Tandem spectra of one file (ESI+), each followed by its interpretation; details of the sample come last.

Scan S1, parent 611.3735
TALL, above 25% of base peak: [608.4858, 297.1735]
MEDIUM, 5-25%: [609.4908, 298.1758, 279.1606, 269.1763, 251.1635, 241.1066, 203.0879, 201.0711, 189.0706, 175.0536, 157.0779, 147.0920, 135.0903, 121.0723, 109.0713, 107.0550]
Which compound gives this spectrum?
Formula: undetermined. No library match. RT = 7.8 min

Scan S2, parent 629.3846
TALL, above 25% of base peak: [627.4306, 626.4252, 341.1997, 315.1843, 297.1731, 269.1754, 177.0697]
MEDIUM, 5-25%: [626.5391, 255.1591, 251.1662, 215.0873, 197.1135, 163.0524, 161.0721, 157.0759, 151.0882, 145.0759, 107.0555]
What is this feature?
Formula: undetermined. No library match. RT = 7.8 min

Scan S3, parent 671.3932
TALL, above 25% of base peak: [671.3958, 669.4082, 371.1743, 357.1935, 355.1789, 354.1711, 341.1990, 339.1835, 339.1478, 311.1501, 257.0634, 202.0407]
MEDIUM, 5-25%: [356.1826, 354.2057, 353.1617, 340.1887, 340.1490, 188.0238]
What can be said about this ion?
Formula: undetermined. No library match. RT = 7.9 min

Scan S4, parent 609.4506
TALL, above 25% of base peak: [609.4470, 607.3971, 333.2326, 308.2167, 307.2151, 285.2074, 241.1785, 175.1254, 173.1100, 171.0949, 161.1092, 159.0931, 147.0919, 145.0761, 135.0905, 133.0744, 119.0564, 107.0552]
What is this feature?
Formula: undetermined. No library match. RT = 8.0 min

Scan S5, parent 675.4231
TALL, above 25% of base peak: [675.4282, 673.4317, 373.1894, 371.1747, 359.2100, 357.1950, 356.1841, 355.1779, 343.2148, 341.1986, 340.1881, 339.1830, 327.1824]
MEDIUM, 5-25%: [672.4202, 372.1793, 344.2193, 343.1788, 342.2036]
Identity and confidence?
Formula candidates: C37H59N2O9+ (score 0.14, explains 86%). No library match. RT = 8.0 min

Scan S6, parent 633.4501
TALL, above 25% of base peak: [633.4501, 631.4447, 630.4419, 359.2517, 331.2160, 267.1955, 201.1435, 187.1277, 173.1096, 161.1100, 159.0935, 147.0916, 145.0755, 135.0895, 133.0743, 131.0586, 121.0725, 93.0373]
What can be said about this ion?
Formula: undetermined. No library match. RT = 8.1 min

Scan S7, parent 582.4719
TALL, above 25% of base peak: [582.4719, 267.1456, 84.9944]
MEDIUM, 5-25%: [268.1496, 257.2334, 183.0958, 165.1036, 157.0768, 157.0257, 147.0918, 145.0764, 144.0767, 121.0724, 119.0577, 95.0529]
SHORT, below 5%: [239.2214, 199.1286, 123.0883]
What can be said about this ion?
Small ions: 144.0767 C5H10N3O2+. Formula: undetermined. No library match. RT = 8.1 min

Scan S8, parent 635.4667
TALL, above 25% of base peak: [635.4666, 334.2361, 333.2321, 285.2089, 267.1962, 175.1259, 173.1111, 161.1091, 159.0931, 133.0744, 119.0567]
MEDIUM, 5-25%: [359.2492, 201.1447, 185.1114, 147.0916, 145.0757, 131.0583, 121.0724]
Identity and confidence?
Formula: undetermined. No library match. RT = 8.2 min

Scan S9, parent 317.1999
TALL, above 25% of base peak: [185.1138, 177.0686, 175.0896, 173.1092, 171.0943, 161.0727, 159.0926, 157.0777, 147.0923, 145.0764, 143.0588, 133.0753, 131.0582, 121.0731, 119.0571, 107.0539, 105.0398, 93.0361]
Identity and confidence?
Formula: undetermined. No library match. RT = 8.3 min

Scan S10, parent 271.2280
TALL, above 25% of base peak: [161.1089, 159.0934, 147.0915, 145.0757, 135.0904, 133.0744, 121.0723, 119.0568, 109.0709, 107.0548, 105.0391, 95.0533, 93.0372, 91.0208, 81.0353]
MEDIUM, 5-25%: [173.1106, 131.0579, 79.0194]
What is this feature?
Formula: undetermined. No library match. RT = 8.3 min

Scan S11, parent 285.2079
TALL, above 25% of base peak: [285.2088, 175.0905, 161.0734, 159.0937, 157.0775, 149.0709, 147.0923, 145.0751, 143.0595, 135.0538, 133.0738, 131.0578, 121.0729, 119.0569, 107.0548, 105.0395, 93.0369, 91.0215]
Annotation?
Formula: undetermined. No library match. RT = 8.3 min

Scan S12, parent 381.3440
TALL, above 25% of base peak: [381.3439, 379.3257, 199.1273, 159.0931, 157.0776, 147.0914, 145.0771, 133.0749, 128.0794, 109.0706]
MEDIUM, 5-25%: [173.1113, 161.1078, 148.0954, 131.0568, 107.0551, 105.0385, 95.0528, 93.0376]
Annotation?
Small ions: 161.1078 C10H13N2+. Formula: undetermined. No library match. RT = 8.4 min

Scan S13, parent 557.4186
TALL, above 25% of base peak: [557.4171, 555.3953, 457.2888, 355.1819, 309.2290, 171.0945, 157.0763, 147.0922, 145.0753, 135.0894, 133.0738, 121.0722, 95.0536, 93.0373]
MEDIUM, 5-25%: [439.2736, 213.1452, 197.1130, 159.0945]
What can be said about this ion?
Formula: undetermined. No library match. RT = 8.4 min

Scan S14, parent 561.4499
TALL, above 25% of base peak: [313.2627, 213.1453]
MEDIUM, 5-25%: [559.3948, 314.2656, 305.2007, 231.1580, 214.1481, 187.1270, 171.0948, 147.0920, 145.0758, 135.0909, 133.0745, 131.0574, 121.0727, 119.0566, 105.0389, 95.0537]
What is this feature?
Formula: undetermined. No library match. RT = 8.5 min

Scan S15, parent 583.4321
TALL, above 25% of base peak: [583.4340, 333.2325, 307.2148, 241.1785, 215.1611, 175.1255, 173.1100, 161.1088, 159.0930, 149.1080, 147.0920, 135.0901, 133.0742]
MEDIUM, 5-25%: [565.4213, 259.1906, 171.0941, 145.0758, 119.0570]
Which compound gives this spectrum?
Mass differences fit H2O to 565.4213. Formula: undetermined. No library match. RT = 8.5 min

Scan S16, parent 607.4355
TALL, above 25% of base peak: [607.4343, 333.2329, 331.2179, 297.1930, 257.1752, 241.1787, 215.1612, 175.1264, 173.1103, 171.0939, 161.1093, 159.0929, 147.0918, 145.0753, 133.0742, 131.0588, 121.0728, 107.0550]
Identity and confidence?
Formula: undetermined. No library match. RT = 8.5 min

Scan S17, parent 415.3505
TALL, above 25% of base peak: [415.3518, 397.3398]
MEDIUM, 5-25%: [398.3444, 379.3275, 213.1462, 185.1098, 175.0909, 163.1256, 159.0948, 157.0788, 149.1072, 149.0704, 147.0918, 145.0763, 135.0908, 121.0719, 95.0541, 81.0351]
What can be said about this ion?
Mass differences fit H2O to 397.3398, 2 H2O to 379.3275. Small ions: 149.1072 C9H13N2+. Formula: undetermined. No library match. RT = 8.6 min

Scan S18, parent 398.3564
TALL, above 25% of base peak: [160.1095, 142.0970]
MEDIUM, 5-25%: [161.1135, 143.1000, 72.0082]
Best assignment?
Small ions: 142.0970 C6H12N3O+, 72.0082 C2H2NO2+. Formula: undetermined. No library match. RT = 8.7 min

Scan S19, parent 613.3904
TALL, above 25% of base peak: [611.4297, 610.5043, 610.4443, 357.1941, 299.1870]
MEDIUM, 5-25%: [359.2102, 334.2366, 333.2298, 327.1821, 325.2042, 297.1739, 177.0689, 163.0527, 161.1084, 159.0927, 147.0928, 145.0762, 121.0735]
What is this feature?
Formula: undetermined. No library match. RT = 8.7 min

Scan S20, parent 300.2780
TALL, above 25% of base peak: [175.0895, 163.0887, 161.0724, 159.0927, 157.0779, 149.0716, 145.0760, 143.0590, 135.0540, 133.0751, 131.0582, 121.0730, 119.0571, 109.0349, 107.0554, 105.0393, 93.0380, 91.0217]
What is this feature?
Formula: undetermined. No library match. RT = 8.7 min

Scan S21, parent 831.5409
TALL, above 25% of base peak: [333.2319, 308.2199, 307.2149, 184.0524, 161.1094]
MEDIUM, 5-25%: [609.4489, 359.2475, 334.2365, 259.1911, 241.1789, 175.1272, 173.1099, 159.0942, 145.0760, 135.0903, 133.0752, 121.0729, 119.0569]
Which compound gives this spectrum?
Formula: undetermined. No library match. RT = 8.7 min

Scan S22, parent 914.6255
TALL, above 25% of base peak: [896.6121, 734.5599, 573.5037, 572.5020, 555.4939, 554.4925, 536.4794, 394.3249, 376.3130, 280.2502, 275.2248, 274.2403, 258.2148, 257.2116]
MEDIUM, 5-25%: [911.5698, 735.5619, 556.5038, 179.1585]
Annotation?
Mass differences fit H2O to 896.6121, C6H12O6 to 734.5599. Formula: undetermined. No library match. RT = 8.8 min

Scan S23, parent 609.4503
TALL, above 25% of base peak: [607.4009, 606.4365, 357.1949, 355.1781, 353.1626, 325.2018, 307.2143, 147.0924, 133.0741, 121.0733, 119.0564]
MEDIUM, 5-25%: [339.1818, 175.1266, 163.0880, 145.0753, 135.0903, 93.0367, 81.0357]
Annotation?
Formula: undetermined. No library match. RT = 8.8 min

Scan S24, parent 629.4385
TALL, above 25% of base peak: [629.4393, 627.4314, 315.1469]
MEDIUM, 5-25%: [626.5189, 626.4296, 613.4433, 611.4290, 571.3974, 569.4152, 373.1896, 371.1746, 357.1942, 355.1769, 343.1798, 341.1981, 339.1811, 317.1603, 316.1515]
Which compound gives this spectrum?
Mass differences fit C2H4O2 to 569.4152. Formula: undetermined. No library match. RT = 8.8 min

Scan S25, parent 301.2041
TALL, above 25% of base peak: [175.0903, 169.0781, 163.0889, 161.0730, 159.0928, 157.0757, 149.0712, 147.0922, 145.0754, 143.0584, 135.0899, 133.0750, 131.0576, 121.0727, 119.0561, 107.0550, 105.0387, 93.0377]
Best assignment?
Formula: undetermined. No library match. RT = 8.8 min

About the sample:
Organism: Sarcophyton glaucum
Instrument: maXis
Method: C18 reverse phase, ESI positive, maXis
Latitude and longitude as deposited: 7.27 N, 134.53 E
Extract: dichloromethane-methanol (1:1)
Genotype: clade D
Material: soft coral tissue, dried
Data set: Sarcophyton coral samples from Palau
Keywords: coral
